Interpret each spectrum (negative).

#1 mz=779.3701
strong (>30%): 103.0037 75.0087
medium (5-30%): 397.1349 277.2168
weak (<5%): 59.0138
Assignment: By mass alone: 103.0037 C3H3O4-, 75.0087 C2H3O3-. Collision energy 27.5.

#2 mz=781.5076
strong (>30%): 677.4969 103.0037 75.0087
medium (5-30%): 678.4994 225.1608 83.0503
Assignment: By mass alone: 103.0037 C3H3O4-, 83.0503 C5H7O-, 75.0087 C2H3O3-. Collision energy 27.5.

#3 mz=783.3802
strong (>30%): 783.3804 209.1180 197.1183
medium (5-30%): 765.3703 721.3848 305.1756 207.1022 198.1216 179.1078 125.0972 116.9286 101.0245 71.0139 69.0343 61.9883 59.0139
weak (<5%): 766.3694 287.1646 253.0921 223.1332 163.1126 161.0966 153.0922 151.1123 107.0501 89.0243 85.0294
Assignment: Best ion formula, uncertain: C39H59O16-. Collision energy 27.5.
Fragment ions: m/z 783.3804 precursor; m/z 765.3703 C39H57O15- (loss of H2O); m/z 305.1756 C18H25O4-; m/z 209.1180 C12H17O3-; m/z 207.1022 C12H15O3-; m/z 197.1183 C11H17O3-; m/z 179.1078 C11H15O2-; m/z 163.1126 C11H15O-; m/z 161.0966 C11H13O-; m/z 153.0922 C9H13O2-; m/z 151.1123 C10H15O-; m/z 125.0972 C8H13O-; m/z 107.0501 C7H7O-; m/z 101.0245 C4H5O3-; m/z 89.0243 C3H5O3-; m/z 85.0294 C4H5O2-; m/z 71.0139 C3H3O2-; m/z 69.0343 C4H5O-; m/z 59.0139 C2H3O2-

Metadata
Source given for the study: Begonia cucullata
Mass spectrometer: Q Exactive
Dataset: Reference metabolome of Begonia cucullata, several tissues, redundant spectra removed
